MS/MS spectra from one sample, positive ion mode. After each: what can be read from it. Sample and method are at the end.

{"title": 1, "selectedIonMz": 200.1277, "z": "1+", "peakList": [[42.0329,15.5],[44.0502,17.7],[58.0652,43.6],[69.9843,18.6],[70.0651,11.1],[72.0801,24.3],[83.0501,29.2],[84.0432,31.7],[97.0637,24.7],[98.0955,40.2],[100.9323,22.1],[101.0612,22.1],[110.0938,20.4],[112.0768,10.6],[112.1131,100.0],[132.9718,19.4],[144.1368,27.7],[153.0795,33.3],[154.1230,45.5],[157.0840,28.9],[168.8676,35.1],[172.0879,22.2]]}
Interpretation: Likely formula C10H17NO3 ([M+H]+, ion C10H18NO3+). (p = 0.83).
Peaks:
42.0329 C2H4N+
44.0502 C2H6N+
58.0652 C3H8N+
70.0651 C4H8N+
72.0801 C4H10N+
83.0501 C5H7O+
84.0432 C4H6NO+
97.0637 C6H9O+
98.0955 C6H12N+
112.0768 C6H10NO+
112.1131 C7H14N+
154.1230 C9H16NO+

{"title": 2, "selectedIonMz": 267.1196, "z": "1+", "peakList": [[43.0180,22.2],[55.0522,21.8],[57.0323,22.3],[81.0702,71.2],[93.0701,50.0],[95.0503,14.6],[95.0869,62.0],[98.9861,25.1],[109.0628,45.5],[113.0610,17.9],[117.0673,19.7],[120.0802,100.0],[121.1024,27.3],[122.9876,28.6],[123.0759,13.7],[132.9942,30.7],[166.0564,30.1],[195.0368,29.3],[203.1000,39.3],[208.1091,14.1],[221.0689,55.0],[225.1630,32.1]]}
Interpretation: By mass alone: 120.0802 C8H10N+, 93.0701 C7H9+, 81.0702 C6H9+, 57.0323 C3H5O+, 43.0180 C2H3O+. Often a marker: 120.0802 (phenylalanine immonium); isomers are possible.

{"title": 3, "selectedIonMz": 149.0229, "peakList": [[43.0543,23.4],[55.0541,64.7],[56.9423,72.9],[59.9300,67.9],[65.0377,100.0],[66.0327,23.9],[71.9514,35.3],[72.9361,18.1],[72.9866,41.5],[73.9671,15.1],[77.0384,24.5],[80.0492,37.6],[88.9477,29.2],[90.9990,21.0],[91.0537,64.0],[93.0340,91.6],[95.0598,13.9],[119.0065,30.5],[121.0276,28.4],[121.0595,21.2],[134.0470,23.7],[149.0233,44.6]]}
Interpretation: Composition C8H5O3+; not identified further. Some main peaks are unassigned, so the spectrum may be mixed.

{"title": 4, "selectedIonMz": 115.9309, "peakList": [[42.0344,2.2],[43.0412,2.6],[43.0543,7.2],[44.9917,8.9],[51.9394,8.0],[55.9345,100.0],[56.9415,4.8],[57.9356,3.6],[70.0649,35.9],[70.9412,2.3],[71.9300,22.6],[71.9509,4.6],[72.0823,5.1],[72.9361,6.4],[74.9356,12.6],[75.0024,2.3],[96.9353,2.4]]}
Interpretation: Likely inorganic or metal-containing ion. (p = 0.80).

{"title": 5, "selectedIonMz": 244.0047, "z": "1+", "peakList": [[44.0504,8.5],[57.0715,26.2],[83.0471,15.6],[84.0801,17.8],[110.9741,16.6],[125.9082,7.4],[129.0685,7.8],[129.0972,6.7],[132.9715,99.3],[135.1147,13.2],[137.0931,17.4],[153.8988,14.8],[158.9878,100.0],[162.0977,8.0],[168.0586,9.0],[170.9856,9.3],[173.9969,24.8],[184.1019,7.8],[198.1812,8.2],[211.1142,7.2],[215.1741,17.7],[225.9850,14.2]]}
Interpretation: Unknown.

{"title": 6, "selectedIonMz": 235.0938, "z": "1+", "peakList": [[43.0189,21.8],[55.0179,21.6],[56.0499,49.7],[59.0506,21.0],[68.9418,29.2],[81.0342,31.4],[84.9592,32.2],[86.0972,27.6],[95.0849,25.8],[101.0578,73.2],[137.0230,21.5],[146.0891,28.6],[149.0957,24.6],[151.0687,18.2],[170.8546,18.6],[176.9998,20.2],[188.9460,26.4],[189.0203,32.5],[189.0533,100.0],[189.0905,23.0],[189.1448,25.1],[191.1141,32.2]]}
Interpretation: By mass alone: 95.0849 C7H11+, 81.0342 C5H5O+, 56.0499 C3H6N+, 55.0179 C3H3O+, 43.0189 C2H3O+.

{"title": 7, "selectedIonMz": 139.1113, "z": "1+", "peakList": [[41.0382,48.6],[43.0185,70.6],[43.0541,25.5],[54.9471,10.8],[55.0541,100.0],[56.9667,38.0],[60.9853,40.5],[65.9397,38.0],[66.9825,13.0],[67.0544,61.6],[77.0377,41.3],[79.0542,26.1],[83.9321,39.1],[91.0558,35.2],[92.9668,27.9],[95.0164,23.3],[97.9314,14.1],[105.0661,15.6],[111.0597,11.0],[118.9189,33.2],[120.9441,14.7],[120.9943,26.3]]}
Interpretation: Composition C9H15O+; not identified further. Some main peaks are unassigned, so the spectrum may be mixed.

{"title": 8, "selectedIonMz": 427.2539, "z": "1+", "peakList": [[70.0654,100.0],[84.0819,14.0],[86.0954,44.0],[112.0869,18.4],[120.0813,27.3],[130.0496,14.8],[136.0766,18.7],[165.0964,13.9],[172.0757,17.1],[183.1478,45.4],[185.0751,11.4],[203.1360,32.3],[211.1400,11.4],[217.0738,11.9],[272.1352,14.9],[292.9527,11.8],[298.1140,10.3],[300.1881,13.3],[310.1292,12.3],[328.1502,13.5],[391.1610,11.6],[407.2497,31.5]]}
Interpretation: By mass alone: 136.0766 C8H10NO+, 130.0496 C5H8NO3+, 120.0813 C8H10N+, 86.0954 C5H12N+, 70.0654 C4H8N+. Often a marker: 136.0766 (tyrosine immonium), 120.0813 (phenylalanine immonium), 86.0954 (leucine or isoleucine immonium); isomers are possible.

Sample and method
Species: Homo sapiens
MS platform: 6545 Q-TOF LC/MS
Study: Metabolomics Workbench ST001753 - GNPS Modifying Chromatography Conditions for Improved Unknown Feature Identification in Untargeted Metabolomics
